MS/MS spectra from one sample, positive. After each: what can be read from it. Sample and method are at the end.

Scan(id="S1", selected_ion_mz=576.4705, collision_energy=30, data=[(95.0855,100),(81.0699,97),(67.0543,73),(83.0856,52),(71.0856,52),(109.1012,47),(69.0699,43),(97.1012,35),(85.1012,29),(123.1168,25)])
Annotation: Ion formula probably C36H63O5+. The spectrum may be mixed. It comes off at 5.5 min.

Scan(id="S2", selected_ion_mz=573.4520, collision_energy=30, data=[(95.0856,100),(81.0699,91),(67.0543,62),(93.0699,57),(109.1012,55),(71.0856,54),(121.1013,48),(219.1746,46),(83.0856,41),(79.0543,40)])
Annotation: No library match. Ranked ion formulas (unconfirmed): C36H61O5+ 0.74. Assuming C36H61O5+: main product ions: 219.1746 C15H23O+, 121.1013 C9H13+, 109.1012 C8H13+, 95.0856 C7H11+, 93.0699 C7H9+, 83.0856 C6H11+, 81.0699 C6H9+, 79.0543 C6H7+, 71.0856 C5H11+, 67.0543 C5H7+. The spectrum may be mixed. It comes off at 5.5 min.

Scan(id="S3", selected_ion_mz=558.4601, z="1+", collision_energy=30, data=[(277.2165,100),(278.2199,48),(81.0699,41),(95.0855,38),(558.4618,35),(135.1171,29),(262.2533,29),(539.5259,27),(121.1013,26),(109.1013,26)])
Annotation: Ion formula probably C36H61O4+. What was isolated is the M+1 isotope of that ion. It comes off at 5.5 min.

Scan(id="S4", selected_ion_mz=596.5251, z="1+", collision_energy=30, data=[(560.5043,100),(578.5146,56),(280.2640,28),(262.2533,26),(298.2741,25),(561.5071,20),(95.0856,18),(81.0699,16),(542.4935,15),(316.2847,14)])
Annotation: Tentatively the lipid Cer 36:2;O4 (C36H69NO5, [M+H]+). It comes off at 5.5 min.
Fragment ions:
81.0699 C6H9+
95.0856 C7H11+
262.2533 C18H32N+
280.2640 C18H34NO+
298.2741 C18H36NO2+
316.2847 C18H38NO3+
542.4935 C36H64NO2+ (loss of 3 H2O)
560.5043 C36H66NO3+ (loss of 2 H2O)
578.5146 C36H68NO4+ (loss of H2O)

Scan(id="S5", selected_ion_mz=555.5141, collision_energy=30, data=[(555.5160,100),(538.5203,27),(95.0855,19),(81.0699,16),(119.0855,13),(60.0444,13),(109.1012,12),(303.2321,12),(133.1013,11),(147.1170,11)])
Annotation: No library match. No confident formula. Fragments with one fitting formula: 147.1170 C11H15+, 133.1013 C10H13+, 119.0855 C9H11+, 109.1012 C8H13+, 95.0855 C7H11+, 81.0699 C6H9+, 60.0444 C2H6NO+. It comes off at 5.5 min.

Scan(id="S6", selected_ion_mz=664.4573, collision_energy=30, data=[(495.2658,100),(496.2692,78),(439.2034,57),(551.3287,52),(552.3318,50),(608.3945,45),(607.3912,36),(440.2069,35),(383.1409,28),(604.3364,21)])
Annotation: Ion C42H64O4P+, likely [M+H]+ of C42H63O4P; structure open. What was isolated is the M+1 isotope of that ion. It comes off at 5.5 min.

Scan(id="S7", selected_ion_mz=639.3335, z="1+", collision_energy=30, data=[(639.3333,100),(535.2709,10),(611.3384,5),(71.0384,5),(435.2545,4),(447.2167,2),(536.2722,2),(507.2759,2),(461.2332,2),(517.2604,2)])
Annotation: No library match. No confident formula. Mass differences fit CO to 611.3384. It comes off at 5.5 min.

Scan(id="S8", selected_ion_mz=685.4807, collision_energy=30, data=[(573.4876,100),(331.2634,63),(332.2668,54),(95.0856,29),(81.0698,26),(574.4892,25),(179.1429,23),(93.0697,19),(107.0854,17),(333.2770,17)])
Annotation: Ion C38H70O8P+, likely [M+H]+ of C38H69O8P; structure open. It comes off at 5.5 min.
Fragment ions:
81.0698 C6H9+
93.0697 C7H9+
95.0856 C7H11+
107.0854 C8H11+
179.1429 C12H19O+
331.2634 C22H35O2+
573.4876 C37H65O4+
Candidates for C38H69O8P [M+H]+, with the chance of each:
30% CCC=CCC=CCC=CCCCCCCCC(=O)OC(COC(=O)CCCCCCCCCCCCCCC)COP(=O)(O)OC
3% CCC=CCC=CCC=CCCCCCCCC(=O)OCC(COP(=O)(O)OC)OC(=O)CCCCCCCCCCCCCCC (in silico)
67% none of these

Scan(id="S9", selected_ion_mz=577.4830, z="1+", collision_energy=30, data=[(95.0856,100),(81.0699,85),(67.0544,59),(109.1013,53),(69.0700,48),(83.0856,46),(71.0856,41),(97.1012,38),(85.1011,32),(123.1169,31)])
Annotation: Ion formula probably C36H65O5+. This ion alone may not settle the call. It comes off at 5.5 min.
Fragment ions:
67.0544 C5H7+
69.0700 C5H9+
71.0856 C5H11+
81.0699 C6H9+
83.0856 C6H11+
85.1011 C6H13+
95.0856 C7H11+
97.1012 C7H13+
109.1013 C8H13+
123.1169 C9H15+

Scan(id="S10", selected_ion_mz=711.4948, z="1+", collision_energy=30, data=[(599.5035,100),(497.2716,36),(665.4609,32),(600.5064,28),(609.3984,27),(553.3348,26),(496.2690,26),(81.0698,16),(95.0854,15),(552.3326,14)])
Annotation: Ion formula probably C40H72O8P+. A better scan would help confirm this. It comes off at 5.5 min.

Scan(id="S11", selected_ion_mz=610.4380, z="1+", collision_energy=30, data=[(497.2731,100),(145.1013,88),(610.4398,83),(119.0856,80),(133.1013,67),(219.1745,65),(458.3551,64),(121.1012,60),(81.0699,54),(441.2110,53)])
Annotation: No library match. No confident formula. Fragments with one fitting formula: 145.1013 C11H13+, 133.1013 C10H13+, 121.1012 C9H13+, 119.0856 C9H11+, 81.0699 C6H9+. It comes off at 5.6 min.

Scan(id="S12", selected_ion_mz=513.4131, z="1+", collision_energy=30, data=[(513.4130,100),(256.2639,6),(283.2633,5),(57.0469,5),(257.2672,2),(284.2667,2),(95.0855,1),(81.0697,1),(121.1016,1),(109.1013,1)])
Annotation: Ion formula C28H58NaO6+; adduct and structure open. This ion alone may not settle the call. It comes off at 5.6 min.

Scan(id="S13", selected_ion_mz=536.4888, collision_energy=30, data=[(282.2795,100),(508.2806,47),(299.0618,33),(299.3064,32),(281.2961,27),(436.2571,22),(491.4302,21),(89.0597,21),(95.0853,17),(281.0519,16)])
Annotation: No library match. No confident formula. Fragments with one fitting formula: 95.0853 C7H11+, 89.0597 C4H9O2+. The spectrum may be mixed. It comes off at 5.6 min.

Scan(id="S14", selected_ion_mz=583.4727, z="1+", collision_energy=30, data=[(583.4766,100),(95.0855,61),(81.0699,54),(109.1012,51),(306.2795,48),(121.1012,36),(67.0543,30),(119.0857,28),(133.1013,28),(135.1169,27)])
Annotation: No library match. No confident formula. Fragments with one fitting formula: 135.1169 C10H15+, 133.1013 C10H13+, 121.1012 C9H13+, 119.0857 C9H11+, 109.1012 C8H13+, 95.0855 C7H11+, 81.0699 C6H9+, 67.0543 C5H7+. The spectrum may be mixed. It comes off at 5.6 min.

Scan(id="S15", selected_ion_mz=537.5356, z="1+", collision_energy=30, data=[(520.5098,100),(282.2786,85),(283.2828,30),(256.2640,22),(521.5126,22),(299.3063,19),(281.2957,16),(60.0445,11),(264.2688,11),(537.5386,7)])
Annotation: Ion C34H69N2O2+, likely [M+H]+ of C34H68N2O2; structure open. A better scan would help confirm this. It comes off at 5.6 min.
Fragment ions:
60.0445 C2H6NO+
256.2640 C16H34NO+
264.2688 C18H34N+
281.2957 C18H37N2+
282.2786 C18H36NO+
299.3063 C18H39N2O+
520.5098 C34H66NO2+ (loss of NH3)
537.5386 precursor
Candidates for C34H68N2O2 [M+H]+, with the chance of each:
32% N-(2-aminoethyl)-N-hexadecanoylhexadecanamide, CCCCCCCCCCCCCCCC(=O)N(CCN)C(=O)CCCCCCCCCCCCCCC
6% 18-(hexadecanoylamino)octadecanamide, CCCCCCCCCCCCCCCC(=O)NCCCCCCCCCCCCCCCCCC(N)=O
62% none of these

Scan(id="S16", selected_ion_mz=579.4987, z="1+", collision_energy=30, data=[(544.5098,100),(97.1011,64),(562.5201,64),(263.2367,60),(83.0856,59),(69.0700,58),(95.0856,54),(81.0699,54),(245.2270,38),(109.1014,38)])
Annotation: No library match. No confident formula. Fragments with one fitting formula: 109.1014 C8H13+, 97.1011 C7H13+, 95.0856 C7H11+, 83.0856 C6H11+, 81.0699 C6H9+, 69.0700 C5H9+. It comes off at 5.6 min.

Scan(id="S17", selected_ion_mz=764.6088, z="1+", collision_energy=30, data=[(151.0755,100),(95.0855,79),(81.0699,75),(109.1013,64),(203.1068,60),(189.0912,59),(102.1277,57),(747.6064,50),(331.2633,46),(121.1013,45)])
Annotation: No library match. No confident formula. Fragments with one fitting formula: 121.1013 C9H13+, 109.1013 C8H13+, 102.1277 C6H16N+, 95.0855 C7H11+, 81.0699 C6H9+. It comes off at 5.7 min.

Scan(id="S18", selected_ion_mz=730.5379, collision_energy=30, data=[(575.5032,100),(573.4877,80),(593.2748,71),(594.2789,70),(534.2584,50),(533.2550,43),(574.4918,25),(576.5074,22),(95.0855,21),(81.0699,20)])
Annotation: Ion formula C40H77NO8P+; adduct and structure open. It comes off at 5.7 min.

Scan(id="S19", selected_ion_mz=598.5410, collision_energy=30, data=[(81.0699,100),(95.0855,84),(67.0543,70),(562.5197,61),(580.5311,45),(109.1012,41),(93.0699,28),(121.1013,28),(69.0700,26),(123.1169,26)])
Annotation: Tentatively the lipid Cer 36:1;O4 (C36H71NO5, [M+H]+). It comes off at 5.7 min.
Fragment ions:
67.0543 C5H7+
69.0700 C5H9+
81.0699 C6H9+
93.0699 C7H9+
95.0855 C7H11+
109.1012 C8H13+
121.1013 C9H13+
123.1169 C9H15+
562.5197 C36H68NO3+ (loss of 2 H2O)
580.5311 C36H70NO4+ (loss of H2O)

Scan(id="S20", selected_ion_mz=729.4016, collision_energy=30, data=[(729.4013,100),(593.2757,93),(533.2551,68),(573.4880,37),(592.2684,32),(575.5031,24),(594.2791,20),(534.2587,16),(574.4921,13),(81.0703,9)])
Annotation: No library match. No confident formula. Fragments with one fitting formula: 81.0703 C6H9+. It comes off at 5.7 min.

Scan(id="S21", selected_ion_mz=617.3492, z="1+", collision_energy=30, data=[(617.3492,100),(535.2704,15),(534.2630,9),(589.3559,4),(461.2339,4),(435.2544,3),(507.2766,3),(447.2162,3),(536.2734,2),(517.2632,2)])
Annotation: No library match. No confident formula. Mass differences fit CO to 589.3559. It comes off at 5.7 min.

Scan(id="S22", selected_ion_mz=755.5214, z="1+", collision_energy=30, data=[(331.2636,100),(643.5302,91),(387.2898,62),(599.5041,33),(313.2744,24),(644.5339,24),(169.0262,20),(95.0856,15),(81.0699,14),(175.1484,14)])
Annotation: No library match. No confident formula. Fragments with one fitting formula: 95.0856 C7H11+, 81.0699 C6H9+. It comes off at 5.7 min.

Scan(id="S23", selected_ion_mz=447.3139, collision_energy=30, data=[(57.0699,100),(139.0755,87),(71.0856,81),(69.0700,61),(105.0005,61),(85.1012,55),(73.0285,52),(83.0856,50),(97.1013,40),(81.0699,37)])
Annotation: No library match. Ranked ion formulas (unconfirmed): C24H47O5S+ 0.26. Fragments with one fitting formula: 139.0755 C8H11O2+, 97.1013 C7H13+, 85.1012 C6H13+, 83.0856 C6H11+, 81.0699 C6H9+, 73.0285 C3H5O2+, 71.0856 C5H11+, 69.0700 C5H9+, 57.0699 C4H9+. It comes off at 5.7 min.

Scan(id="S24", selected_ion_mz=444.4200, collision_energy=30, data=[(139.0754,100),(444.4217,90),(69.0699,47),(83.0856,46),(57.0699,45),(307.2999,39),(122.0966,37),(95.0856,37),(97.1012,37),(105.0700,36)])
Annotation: Ion formula probably C30H54NO+. This ion alone may not settle the call. It comes off at 5.7 min.
Fragment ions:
57.0699 C4H9+
69.0699 C5H9+
83.0856 C6H11+
95.0856 C7H11+
97.1012 C7H13+
105.0700 C8H9+
307.2999 C21H39O+
444.4217 precursor

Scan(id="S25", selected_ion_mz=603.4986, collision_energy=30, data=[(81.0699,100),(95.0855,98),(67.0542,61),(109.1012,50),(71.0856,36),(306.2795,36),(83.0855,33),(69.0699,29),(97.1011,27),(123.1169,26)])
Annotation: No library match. Ranked ion formulas (unconfirmed): C38H67O5+ 0.87. If right, neutral C38H66O5, [M+H]+. Assuming C38H67O5+: fragments: 123.1169 C9H15+, 109.1012 C8H13+, 97.1011 C7H13+, 95.0855 C7H11+, 83.0855 C6H11+, 81.0699 C6H9+, 71.0856 C5H11+, 69.0699 C5H9+, 67.0542 C5H7+. It comes off at 5.7 min.

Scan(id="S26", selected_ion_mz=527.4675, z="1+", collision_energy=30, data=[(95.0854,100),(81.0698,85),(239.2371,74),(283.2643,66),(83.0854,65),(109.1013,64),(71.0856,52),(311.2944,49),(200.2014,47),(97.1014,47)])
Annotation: Ion formula probably C32H63O5+. This ion alone may not settle the call. It comes off at 5.8 min.
Fragment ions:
71.0856 C5H11+
81.0698 C6H9+
83.0854 C6H11+
95.0854 C7H11+
97.1014 C7H13+
109.1013 C8H13+
239.2371 C16H31O+
283.2643 C18H35O2+
311.2944 C20H39O2+

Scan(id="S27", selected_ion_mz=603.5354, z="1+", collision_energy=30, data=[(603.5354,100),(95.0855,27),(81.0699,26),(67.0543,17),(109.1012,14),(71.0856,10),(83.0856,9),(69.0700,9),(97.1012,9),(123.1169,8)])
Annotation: Ion formula probably C39H71O4+. It comes off at 5.8 min.
Fragment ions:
67.0543 C5H7+
69.0700 C5H9+
71.0856 C5H11+
81.0699 C6H9+
83.0856 C6H11+
95.0855 C7H11+
97.1012 C7H13+
109.1012 C8H13+
123.1169 C9H15+
603.5354 precursor

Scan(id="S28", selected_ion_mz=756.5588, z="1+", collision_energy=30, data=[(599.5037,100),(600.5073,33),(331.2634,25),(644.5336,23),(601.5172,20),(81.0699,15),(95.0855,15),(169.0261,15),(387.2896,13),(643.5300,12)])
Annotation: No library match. Ranked ion formulas (unconfirmed): C40H79NNaO10+ 0.38. Fragments with one fitting formula: 95.0855 C7H11+, 81.0699 C6H9+. It comes off at 5.8 min.

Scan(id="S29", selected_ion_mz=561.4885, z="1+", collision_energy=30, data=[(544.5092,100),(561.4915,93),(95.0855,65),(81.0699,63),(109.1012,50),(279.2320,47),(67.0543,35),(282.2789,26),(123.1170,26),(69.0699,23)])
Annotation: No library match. No confident formula. Fragments with one fitting formula: 123.1170 C9H15+, 109.1012 C8H13+, 95.0855 C7H11+, 81.0699 C6H9+, 69.0699 C5H9+, 67.0543 C5H7+. It comes off at 5.8 min.

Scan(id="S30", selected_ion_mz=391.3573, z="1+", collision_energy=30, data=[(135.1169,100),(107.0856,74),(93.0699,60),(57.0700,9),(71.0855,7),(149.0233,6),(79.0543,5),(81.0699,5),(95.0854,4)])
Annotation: Ion formula probably C26H47O2+. It comes off at 5.8 min.
Fragment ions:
57.0700 C4H9+
71.0855 C5H11+
79.0543 C6H7+
81.0699 C6H9+
93.0699 C7H9+
95.0854 C7H11+
107.0856 C8H11+
135.1169 C10H15+

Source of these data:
Organism or sample type: Medicago sativa (alfalfa silage)
Mass spectrometer: Thermo Orbitrap Exploris 120
Sample: method: positive mode; treatment: Lactiplantibacillus plantarum BX62 inoculation; material: alfalfa silage; sample source: BX62 Silage; chromatography: Reversed phase; Phenomenex Kinetex HILIC (50 x 2.1 mm, 2.6 μm); factor: BX62 inoculation
Study: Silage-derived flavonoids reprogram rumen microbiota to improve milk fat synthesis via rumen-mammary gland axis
